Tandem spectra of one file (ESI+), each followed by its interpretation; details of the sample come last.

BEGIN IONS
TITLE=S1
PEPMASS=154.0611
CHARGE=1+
52.019 21 C3H2N+
68.014 425 C3H2NO+ loss of C3H6N2O
69.045 59 C3H5N2+ loss of C3H3NO2
95.024 362 C4H3N2O+ loss of C2H5NO
110.072 30 C5H8N3+ loss of CO2
136.051 374 C6H6N3O+ loss of H2O
154.061 999 precursor
END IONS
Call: Likely 4-amino-2-methylpyrimidine-5-carboxylic acid, Cc1ncc(C(=O)O)c(N)n1 (C6H7N3O2, [M+H]+). (p = 0.72). RT = 136 s Collision energy 57.
Candidates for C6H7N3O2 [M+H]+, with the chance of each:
- 4-amino-2-methylpyrimidine-5-carboxylic acid, Cc1ncc(C(=O)O)c(N)n1 (0.72)
- not listed (0.28)

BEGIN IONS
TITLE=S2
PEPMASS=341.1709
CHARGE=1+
57.034 30 C3H5O+
58.066 24
60.081 107 C3H10N+
68.050 40 C4H6N+
69.034 60 C4H5O+
80.050 70 C5H6N+
84.081 32 C5H10N+
85.029 362 C4H5O2+
87.044 57 C4H7O2+
94.029 22
106.065 39 C7H8N+
118.065 54 C8H8N+
136.076 672 C8H10NO+
144.102 29 C7H14NO2+
162.055 112 C9H8NO2+
180.065 78 C9H10NO3+
238.107 54
264.086 17
282.098 187 C13H16NO6+ loss of C3H9N
341.171 999 precursor
END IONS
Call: Best ion formula, uncertain: C16H25N2O6+. (p = 0.66). RT = 137 s Collision energy 57.

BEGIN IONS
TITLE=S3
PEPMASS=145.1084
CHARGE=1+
60.056 100
62.930 95
86.061 999 C4H8NO+ (piece *CCCC(N)=O)
103.105 22
121.966 89
128.082 124 C5H10N3O+ loss of NH3
145.109 108 precursor
END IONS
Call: Likely 4-guanidinobutanamide, NC(=O)CCCN=C(N)N (C5H12N4O, [M+H]+). (p = 0.81). RT = 138 s Collision energy 57.
Candidates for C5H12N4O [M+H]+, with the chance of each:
- 4-guanidinobutanamide, NC(=O)CCCN=C(N)N (0.81)
- not listed (0.19)

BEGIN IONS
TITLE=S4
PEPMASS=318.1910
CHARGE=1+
55.055 103 C4H7+
57.034 41 C3H5O+
60.081 125 C3H10N+
67.055 16
69.070 33 C5H9+
83.086 150 C6H11+
84.081 26
85.029 735 C4H5O2+
93.070 32 C7H9+
95.086 16
111.080 61 C7H11O+
139.075 32 C8H11O2+
144.102 22
157.086 72 C8H13O3+
175.096 133 C8H15O4+
259.118 120 C12H19O6+ loss of C3H9N
318.191 999 precursor
END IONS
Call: Tentatively the lipid CAR 8:1;O2 (C15H27NO6, [M+H]+). (p = 0.69). RT = 135 s Collision energy 57.

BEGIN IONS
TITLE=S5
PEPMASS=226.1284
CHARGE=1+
53.039 147 C4H5+
59.050 144 C3H7O+
69.045 307
75.883 97
81.034 153 C5H5O+
81.045 234
82.029 323 C4H4NO+
87.044 454 C4H7O2+
89.060 293 C4H9O2+
95.049 201 C6H7O+
103.039 717 C4H7O3+
109.040 662
111.044 150
114.067 181
121.029 177 C7H5O2+
136.075 115
152.082 403
163.097 999 C7H15O4+ loss of CH5NO2
180.103 133
191.092 207 C8H15O5+ loss of H2O + NH3
198.087 720
209.103 853 C8H17O6+ loss of NH3
END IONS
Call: Best ion formula, uncertain: C8H20NO6+. (p = 0.56). RT = 133 s Collision energy 57.

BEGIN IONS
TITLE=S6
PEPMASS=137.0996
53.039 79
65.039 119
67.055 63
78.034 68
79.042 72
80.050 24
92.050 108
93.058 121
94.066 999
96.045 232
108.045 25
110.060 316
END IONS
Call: No confident match or formula. The spectrum may be mixed. RT = 130 s Collision energy 57.

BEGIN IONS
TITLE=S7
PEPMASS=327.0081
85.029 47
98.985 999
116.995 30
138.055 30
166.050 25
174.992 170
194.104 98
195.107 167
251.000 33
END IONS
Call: Best ion formula, uncertain: C9H19Cl3O4P+. RT = 129 s Collision energy 57.

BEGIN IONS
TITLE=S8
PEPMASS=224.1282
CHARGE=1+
53.039 59 C4H5+
58.066 25
60.081 780 C3H10N+ protonated trimethylamine
65.039 41 C5H5+
67.055 16
77.039 19
91.055 227 C7H7+ benzyl/tropylium
95.050 737 C6H7O+ (piece *c1ccc(O)cc1)
103.055 36 C8H7+
105.045 74
119.049 317 C8H7O+
121.065 21
123.044 724 C7H7O2+
147.044 219 C9H7O2+ loss of C3H11NO
165.055 511 C9H9O3+ (piece *C(Cc1ccc(O)cc1)C(=O)O)
224.128 999 precursor
END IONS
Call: Likely tyrosine betaine, C[N+](C)(C)C(Cc1ccc(O)cc1)C(=O)O (C12H18NO3, [M]+). (p = 0.75). RT = 130 s Collision energy 57.
Candidates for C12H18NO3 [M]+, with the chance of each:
- tyrosine betaine, C[N+](C)(C)C(Cc1ccc(O)cc1)C(=O)O (0.75)
- not listed (0.25)

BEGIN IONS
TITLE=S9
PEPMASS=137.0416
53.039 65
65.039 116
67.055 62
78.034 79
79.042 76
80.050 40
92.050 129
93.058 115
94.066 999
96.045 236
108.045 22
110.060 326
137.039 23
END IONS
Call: Fragments with one fitting formula: 65.039 C5H5+, 53.039 C4H5+. The spectrum may be mixed. RT = 129 s Collision energy 57.

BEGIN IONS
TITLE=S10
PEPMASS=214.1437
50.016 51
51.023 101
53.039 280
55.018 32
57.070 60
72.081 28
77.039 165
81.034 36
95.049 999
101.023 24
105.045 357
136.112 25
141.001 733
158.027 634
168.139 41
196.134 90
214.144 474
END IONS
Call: Best ion formula, uncertain: C11H20NO3+. The spectrum may be mixed. RT = 125 s Collision energy 57.

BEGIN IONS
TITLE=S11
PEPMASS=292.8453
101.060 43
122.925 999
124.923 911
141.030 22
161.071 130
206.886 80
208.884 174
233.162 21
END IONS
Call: Likely inorganic or metal-containing ion. (p = 0.80). RT = 139 s Collision energy 57.

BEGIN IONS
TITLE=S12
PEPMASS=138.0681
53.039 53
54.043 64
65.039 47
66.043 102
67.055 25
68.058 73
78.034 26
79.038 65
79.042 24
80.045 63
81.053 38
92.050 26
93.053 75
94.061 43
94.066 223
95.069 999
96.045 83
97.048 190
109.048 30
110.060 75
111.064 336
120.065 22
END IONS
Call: Fragments with one fitting formula: 110.060 C6H8NO+, 96.045 C5H6NO+, 53.039 C4H5+. The spectrum may be mixed. RT = 129 s Collision energy 57.

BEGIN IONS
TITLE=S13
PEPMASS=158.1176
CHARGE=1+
50.016 14
51.024 40 C4H3+
53.039 87 C4H5+
58.066 61 C3H8N+
67.055 15 C5H7+ loss of C3H9NO2
69.070 10
70.066 11
71.050 7
71.074 14
72.045 9
77.039 39 C6H5+ loss of C2H11NO2
81.034 9
84.081 8
95.049 300 C6H7O+ loss of C2H9NO
98.097 40 C6H12N+ loss of C2H4O2
102.055 14 C4H8NO2+ loss of C4H8
105.045 119
112.112 12 C7H14N+ loss of CH2O2
141.000 89
143.073 9
158.118 999 precursor
END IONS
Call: C8H16NO2+; most likely C8H15NO2 as [M+H]+. No structure assigned. (p = 0.71). RT = 139 s Collision energy 57.

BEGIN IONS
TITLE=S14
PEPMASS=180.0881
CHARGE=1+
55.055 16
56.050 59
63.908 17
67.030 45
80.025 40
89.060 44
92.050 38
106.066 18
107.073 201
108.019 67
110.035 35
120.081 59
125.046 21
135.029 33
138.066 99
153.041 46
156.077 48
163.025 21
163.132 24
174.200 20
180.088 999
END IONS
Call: C7H10N5O+; most likely C7H9N5O as [M+H]+. No structure assigned. The spectrum may be mixed. RT = 130 s Collision energy 57.

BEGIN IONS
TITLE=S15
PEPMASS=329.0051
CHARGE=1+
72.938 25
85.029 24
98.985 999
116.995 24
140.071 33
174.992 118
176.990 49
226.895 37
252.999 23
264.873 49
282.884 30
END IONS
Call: Best ion formula, uncertain: C9H19Cl3O4P+. Likely class: Organic phosphoric acids and derivatives. What was isolated is the M+2 isotope of that ion. (p = 0.86). RT = 131 s Collision energy 57.

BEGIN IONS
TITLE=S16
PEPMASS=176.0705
56.050 34
70.066 41
74.061 58
95.050 34
103.055 142 C8H7+ loss of C2H3NO2
112.112 68
130.065 999 C9H8N+ loss of CH2O2
130.123 482
176.071 99 precursor
END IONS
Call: [M+H]+ of C10H9NO2; best candidate, uncertain: Indole-3-acetic acid, O=C(O)Cc1c[nH]c2ccccc12. (p = 0.57) The spectrum may be mixed. RT = 134 s Collision energy 57.
Candidates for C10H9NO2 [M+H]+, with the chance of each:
- Indole-3-acetic acid, O=C(O)Cc1c[nH]c2ccccc12 (0.57)
- not listed (0.43)

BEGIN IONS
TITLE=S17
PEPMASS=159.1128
50.989 23
70.066 999 C4H8N+ loss of C3H7NO2
95.050 27
96.053 75
100.076 77 C5H10NO+ loss of C2H5NO
130.066 31
132.081 82
142.003 27
142.066 28
159.113 107 precursor
END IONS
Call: C7H15N2O2+; most likely C7H14N2O2 as [M+H]+. No structure assigned. (p = 0.78). RT = 138 s Collision energy 57.

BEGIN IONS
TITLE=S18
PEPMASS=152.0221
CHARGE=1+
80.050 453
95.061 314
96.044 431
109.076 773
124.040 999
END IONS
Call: The ion is C4H7KN3O+. Another ion of the same compound would help confirm this. RT = 138 s Collision energy 57.

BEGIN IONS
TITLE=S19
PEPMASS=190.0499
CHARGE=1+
89.039 247 C7H5+
116.050 277 C8H6N+ loss of C2H2O3
134.060 27
162.055 999 C9H8NO2+ loss of CO
190.050 609 precursor
END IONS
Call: Likely Kynurenic acid, O=C(O)c1cc(=O)c2ccccc2[nH]1 (C10H7NO3, [M+H]+). (p = 0.81). RT = 127 s Collision energy 57.
Candidates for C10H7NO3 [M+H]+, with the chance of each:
- Kynurenic acid, O=C(O)c1cc(=O)c2ccccc2[nH]1 (0.81)
- 8-hydroxy-2-quinolinecarboxylic acid, O=C(O)c1ccc2cccc(O)c2n1 (0.03)
- not listed (0.16)

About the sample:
Acquired on: Thermo Q Exactive HF hybrid Orbitrap
Material: bacterial growth medium
Run type: medium control
Medium: Brain Heart Infusion
This injection: chromatography: HILIC; ACQUITY UPLC BEH Amide (150 x 2.1mm,1.7um)
Project: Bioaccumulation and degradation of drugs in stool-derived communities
